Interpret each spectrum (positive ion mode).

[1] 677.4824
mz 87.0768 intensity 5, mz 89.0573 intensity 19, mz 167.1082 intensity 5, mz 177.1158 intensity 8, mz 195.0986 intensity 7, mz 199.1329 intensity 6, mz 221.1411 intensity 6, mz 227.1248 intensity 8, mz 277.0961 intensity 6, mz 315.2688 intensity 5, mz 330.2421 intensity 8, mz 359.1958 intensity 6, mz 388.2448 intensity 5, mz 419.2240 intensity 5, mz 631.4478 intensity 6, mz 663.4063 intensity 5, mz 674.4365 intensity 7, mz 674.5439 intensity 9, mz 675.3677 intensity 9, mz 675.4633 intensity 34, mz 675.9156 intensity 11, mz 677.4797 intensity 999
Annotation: Ion formula probably C34H70NaO11+. This ion alone may not settle the call. RT 408 s.

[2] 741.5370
mz 89.0572 intensity 61, mz 133.0829 intensity 118, mz 177.1107 intensity 110 <C8H17O4+>, mz 283.2626 intensity 999 <C18H35O2+>, mz 284.2638 intensity 261, mz 483.3683 intensity 46, mz 737.5262 intensity 113, mz 738.4734 intensity 82, mz 738.5268 intensity 95, mz 739.4699 intensity 99, mz 741.5305 intensity 143 <C38H77O13+ (precursor)>
Annotation: Tentatively CCCCCCCCCCCCCCCC(=O)OCCOCCOCCOCCOCCOCCOCCOCCOCCOCCOCCO or a related isomer (C38H76O13, [M+H]+). This scan alone may not settle the call. RT 439 s.
Chance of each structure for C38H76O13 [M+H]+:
  69% CCCCCCCCCCCCCCCC(=O)OCCOCCOCCOCCOCCOCCOCCOCCOCCOCCOCCO
  31% something else

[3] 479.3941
mz 85.0989 intensity 128, mz 89.0574 intensity 859, mz 99.1156 intensity 55 <C7H15+>, mz 113.1301 intensity 74, mz 117.0893 intensity 44, mz 127.1466 intensity 65 <C9H19+>, mz 133.0843 intensity 767, mz 134.0886 intensity 71, mz 141.1637 intensity 57 <C10H21+>, mz 177.1120 intensity 468, mz 195.1222 intensity 70 <C8H19O5+>, mz 197.2256 intensity 85 <C14H29+>, mz 221.1386 intensity 103, mz 239.1501 intensity 50, mz 241.2516 intensity 85 <C16H33O+>, mz 283.1746 intensity 452 <C12H27O7+>, mz 284.1786 intensity 81, mz 285.2792 intensity 201, mz 286.2845 intensity 36, mz 329.3038 intensity 92 <C20H41O3+>, mz 435.3662 intensity 67 <C24H51O6+ loss of C2H4O>, mz 479.3934 intensity 999 <C26H55O7+ (precursor)>
Annotation: Likely formula C26H54O7 ([M+H]+, ion C26H55O7+). This scan alone may not settle the call. RT 428 s.
Chance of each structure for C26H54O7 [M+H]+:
  18% 3,6,9,12,15,18-Hexaoxadotriacontan-1-ol, CCCCCCCCCCCCCCOCCOCCOCCOCCOCCOCCO
  3% CCCCCCCCCCOCCOCCOCCOCCOCCOCCCCCCO
  79% something else

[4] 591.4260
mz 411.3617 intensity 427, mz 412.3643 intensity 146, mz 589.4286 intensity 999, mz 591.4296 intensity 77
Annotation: Likely formula C35H58O7 ([M+H]+, ion C35H59O7+). Much of the strong signal is not assigned to this ion. RT 423 s.

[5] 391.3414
mz 85.0988 intensity 168, mz 89.0574 intensity 728, mz 99.1156 intensity 79 <C7H15+>, mz 107.0686 intensity 74, mz 113.1311 intensity 71 <C8H17+>, mz 127.1482 intensity 60 <C9H19+>, mz 133.0845 intensity 569, mz 134.0907 intensity 35, mz 151.0960 intensity 75 <C6H15O4+>, mz 177.1120 intensity 226, mz 195.1223 intensity 857 <C8H19O5+>, mz 196.1248 intensity 51, mz 197.2262 intensity 86 <C14H29+>, mz 285.2792 intensity 95, mz 347.3105 intensity 42, mz 391.3413 intensity 999 <C22H47O5+ (precursor)>
Annotation: Likely formula C22H46O5 ([M+H]+, ion C22H47O5+). This scan alone may not settle the call. RT 429 s.
Chance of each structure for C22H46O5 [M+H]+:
  27% 2-[2-[2-(2-tetradecoxyethoxy)ethoxy]ethoxy]ethanol, CCCCCCCCCCCCCCOCCOCCOCCOCCO
  5% 2-[2-[2-(2-tetradecan-6-yloxyethoxy)ethoxy]ethoxy]ethanol, CCCCCCCCC(CCCCC)OCCOCCOCCOCCO
  5% 1-[2-[2-[2-(2-hexoxyethoxy)ethoxy]ethoxy]ethoxy]octane, CCCCCCCCOCCOCCOCCOCCOCCCCCC
  4% 1-[2-[2-[2-(2-heptoxyethoxy)ethoxy]ethoxy]ethoxy]heptane, CCCCCCCOCCOCCOCCOCCOCCCCCCC
  3% 2-[2-[2-(2-tetradecan-4-yloxyethoxy)ethoxy]ethoxy]ethanol, CCCCCCCCCCC(CCC)OCCOCCOCCOCCO
  56% something else

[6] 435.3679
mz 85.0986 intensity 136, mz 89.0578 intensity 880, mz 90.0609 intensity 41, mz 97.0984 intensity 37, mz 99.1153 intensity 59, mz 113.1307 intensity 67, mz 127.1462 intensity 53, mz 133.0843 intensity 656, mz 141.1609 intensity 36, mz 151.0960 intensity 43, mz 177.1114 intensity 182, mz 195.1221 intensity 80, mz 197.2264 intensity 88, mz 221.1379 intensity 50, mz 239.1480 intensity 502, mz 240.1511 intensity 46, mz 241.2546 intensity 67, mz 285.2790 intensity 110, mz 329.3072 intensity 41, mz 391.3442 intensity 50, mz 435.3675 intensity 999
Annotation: The ion is C24H51O6+. This scan alone may not settle the call. RT 429 s.

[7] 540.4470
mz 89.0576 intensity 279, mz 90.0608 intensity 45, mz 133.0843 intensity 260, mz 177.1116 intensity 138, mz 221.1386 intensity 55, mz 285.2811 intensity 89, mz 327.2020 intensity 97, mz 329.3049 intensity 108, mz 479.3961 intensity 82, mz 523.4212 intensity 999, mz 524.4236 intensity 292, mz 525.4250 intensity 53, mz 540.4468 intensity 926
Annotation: Ion formula probably C28H62NO8+. This scan alone may not settle the call. RT 427 s.

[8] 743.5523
mz 89.0574 intensity 471, mz 133.0845 intensity 463 <C6H13O3+>, mz 134.0863 intensity 41, mz 177.1100 intensity 254, mz 221.1381 intensity 89 <C10H21O5+>, mz 265.1650 intensity 49, mz 271.2649 intensity 84, mz 272.2675 intensity 46, mz 309.1919 intensity 44, mz 315.2902 intensity 75, mz 353.2148 intensity 56 <C16H33O8+>, mz 367.2345 intensity 55, mz 397.2448 intensity 49, mz 483.3715 intensity 49, mz 547.3317 intensity 999 <C24H51O13+>, mz 548.3318 intensity 307, mz 549.3383 intensity 57, mz 743.5549 intensity 77 <C38H79O13+ (precursor)>
Annotation: Ion formula probably C38H79O13+. This scan alone may not settle the call. RT 414 s.
Chance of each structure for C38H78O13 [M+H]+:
  14% CCCCCCCCCCCCCCOCCOCCOCCOCCOCCOCCOCCOCCOCCOCCOCCOCCO
  86% something else

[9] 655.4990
mz 89.0578 intensity 410, mz 133.0846 intensity 460 <C6H13O3+>, mz 177.1112 intensity 269 <C8H17O4+>, mz 221.1370 intensity 126 <C10H21O5+>, mz 265.1622 intensity 43 <C12H25O6+>, mz 271.2596 intensity 50, mz 315.2892 intensity 59 <C19H39O3+>, mz 327.2043 intensity 46, mz 415.2544 intensity 76, mz 459.2800 intensity 999 <C20H43O11+>, mz 460.2830 intensity 172, mz 655.4983 intensity 60 <C34H71O11+ (precursor)>
Annotation: Ion formula probably C34H71O11+. Likely class: Organooxygen compounds. This scan alone may not settle the call. RT 416 s.
Chance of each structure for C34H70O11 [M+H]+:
  27% CCCCCCCCCCCCCCOCCOCCOCCOCCOCCOCCOCCOCCOCCOCCO
  73% something else

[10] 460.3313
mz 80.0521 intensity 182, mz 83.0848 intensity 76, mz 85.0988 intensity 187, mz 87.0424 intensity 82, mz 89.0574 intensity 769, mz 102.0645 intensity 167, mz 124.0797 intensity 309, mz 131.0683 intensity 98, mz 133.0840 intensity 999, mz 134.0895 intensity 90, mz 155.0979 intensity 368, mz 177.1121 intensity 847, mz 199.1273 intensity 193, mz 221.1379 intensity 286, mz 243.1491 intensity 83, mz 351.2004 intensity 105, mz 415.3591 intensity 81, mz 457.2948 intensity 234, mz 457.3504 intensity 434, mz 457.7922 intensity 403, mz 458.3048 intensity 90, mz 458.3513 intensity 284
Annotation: Low-mass fragments fit 83.0848 C6H11+. RT 416 s.

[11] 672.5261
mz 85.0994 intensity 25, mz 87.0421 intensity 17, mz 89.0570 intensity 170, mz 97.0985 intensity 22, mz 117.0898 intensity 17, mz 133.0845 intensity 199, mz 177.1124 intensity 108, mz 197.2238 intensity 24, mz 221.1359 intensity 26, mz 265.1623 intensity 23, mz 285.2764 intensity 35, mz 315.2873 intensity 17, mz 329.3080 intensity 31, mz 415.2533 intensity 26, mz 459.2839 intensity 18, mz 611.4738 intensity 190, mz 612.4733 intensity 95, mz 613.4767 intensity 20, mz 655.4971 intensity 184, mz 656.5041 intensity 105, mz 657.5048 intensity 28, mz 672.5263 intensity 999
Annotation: Ion formula probably C34H74NO11+. This scan alone may not settle the call. RT 423 s.

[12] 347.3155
mz 85.0979 intensity 118, mz 89.0577 intensity 803, mz 99.1155 intensity 82 <C7H15+>, mz 107.0668 intensity 79, mz 133.0844 intensity 319, mz 151.0955 intensity 999 <C6H15O4+>, mz 152.0998 intensity 154, mz 347.3146 intensity 240 <C20H43O4+ (precursor)>
Annotation: Likely formula C20H42O4 ([M+H]+, ion C20H43O4+). This scan alone may not settle the call. RT 431 s.
Chance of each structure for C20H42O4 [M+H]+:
  35% 2-[2-(2-tetradecoxyethoxy)ethoxy]ethanol, CCCCCCCCCCCCCCOCCOCCOCCO
  3% 1-[2-[2-(2-hexoxyethoxy)ethoxy]ethoxy]octane, CCCCCCCCOCCOCCOCCOCCCCCC
  62% something else

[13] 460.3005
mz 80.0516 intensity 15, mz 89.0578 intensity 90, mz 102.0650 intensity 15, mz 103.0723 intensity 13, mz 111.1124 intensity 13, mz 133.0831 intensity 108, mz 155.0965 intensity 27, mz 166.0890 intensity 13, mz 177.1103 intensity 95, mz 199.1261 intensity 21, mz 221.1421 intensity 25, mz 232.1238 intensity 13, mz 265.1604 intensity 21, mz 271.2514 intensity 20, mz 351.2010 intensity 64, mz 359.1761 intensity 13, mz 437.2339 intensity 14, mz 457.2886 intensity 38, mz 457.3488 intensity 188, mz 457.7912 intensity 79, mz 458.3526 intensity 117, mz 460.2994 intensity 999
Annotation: Low-mass fragments fit 102.0650 C3H8N3O+. RT 411 s.

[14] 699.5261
mz 89.0574 intensity 333, mz 133.0842 intensity 380, mz 134.0881 intensity 65, mz 177.1111 intensity 256 <C8H17O4+>, mz 221.1375 intensity 90 <C10H21O5+>, mz 265.1640 intensity 55 <C12H25O6+>, mz 271.2631 intensity 47 <C17H35O2+>, mz 309.1923 intensity 57, mz 327.2034 intensity 40, mz 371.2280 intensity 41, mz 503.3052 intensity 999 <C22H47O12+>, mz 504.3086 intensity 261, mz 505.3171 intensity 63, mz 699.5266 intensity 51 <C36H75O12+ (precursor)>
Annotation: Ion formula probably C36H75O12+. This scan alone may not settle the call. RT 416 s.
Chance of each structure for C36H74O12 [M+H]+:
  13% CCCCCCCCCCCCCCOCCOCCOCCOCCOCCOCCOCCOCCOCCOCCOCCO
  87% something else

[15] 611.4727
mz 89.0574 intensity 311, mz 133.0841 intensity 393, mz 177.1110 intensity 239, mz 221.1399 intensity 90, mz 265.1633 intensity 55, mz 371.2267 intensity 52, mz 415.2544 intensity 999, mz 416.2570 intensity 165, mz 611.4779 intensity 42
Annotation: Ion formula probably C32H67O10+. This scan alone may not settle the call. RT 419 s.

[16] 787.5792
mz 89.0571 intensity 370, mz 133.0843 intensity 376, mz 134.0878 intensity 60, mz 177.1109 intensity 267 <C8H17O4+>, mz 184.0730 intensity 52, mz 221.1378 intensity 91 <C10H21O5+>, mz 265.1609 intensity 64, mz 271.2608 intensity 99 <C17H35O2+>, mz 309.1886 intensity 62 <C14H29O7+>, mz 353.2083 intensity 47 <C23H29O3+>, mz 441.2674 intensity 48 <C20H41O10+>, mz 459.2796 intensity 48 <C20H43O11+>, mz 499.3075 intensity 48 <C23H47O11+>, mz 591.3585 intensity 999 <C26H55O14+>, mz 592.3607 intensity 324, mz 593.3666 intensity 56, mz 787.5820 intensity 167 <C40H83O14+ (precursor)>
Annotation: Likely formula C40H82O14 ([M+H]+, ion C40H83O14+). Likely class: Organooxygen compounds. This scan alone may not settle the call. RT 413 s.
Chance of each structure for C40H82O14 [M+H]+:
  22% CCCCCCCCCCCCCCOCCOCCOCCOCCOCCOCCOCCOCCOCCOCCOCCOCCOCCO
  78% something else

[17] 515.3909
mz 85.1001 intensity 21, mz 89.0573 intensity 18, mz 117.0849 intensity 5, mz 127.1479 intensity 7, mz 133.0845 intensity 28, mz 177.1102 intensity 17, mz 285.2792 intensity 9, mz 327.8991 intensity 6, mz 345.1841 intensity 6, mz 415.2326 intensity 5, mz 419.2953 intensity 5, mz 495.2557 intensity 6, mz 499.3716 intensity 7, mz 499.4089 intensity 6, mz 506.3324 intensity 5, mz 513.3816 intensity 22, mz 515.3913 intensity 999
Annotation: Ion formula probably C27H56NaO7+. This scan alone may not settle the call. RT 436 s.

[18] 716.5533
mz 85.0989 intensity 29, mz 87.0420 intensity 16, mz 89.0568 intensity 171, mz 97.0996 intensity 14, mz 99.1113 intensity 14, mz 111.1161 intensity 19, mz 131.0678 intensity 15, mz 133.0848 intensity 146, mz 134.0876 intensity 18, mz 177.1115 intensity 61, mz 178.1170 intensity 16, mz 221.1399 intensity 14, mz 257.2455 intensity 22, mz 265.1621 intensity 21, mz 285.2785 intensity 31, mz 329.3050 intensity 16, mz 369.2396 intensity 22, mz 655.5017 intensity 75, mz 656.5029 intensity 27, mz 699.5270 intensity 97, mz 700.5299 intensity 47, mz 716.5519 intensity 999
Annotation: Ion formula probably C36H78NO12+. This scan alone may not settle the call. RT 422 s.

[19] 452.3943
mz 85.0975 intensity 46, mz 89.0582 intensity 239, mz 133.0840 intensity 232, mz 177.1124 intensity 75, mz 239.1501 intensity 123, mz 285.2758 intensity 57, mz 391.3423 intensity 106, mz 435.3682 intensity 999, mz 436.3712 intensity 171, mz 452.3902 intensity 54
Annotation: Ion formula probably C24H54NO6+. This scan alone may not settle the call. RT 430 s.

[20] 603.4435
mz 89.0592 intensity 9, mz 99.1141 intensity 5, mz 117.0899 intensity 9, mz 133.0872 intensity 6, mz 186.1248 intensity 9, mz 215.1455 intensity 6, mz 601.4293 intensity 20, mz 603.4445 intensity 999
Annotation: Ion formula probably C31H64NaO9+. This ion alone may not settle the call. RT 435 s.

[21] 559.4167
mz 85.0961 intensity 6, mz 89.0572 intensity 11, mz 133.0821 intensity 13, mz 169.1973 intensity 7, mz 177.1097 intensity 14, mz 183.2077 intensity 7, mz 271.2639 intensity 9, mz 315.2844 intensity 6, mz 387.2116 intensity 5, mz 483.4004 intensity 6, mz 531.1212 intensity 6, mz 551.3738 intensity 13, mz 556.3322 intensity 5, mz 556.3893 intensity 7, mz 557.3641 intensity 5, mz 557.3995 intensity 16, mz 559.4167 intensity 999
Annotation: Ion formula probably C29H60NaO8+. This scan alone may not settle the call. RT 433 s.

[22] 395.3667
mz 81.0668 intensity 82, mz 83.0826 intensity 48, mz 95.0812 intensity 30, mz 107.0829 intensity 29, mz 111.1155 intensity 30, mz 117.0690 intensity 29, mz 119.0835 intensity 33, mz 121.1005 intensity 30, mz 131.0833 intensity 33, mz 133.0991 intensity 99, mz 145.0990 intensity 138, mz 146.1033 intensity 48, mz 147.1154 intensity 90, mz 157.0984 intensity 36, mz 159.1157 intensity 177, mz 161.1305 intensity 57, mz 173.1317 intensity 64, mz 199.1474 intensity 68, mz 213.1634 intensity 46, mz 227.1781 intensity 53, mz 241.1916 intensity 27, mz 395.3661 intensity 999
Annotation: The ion is C29H47+. This scan alone may not settle the call. RT 412 s.
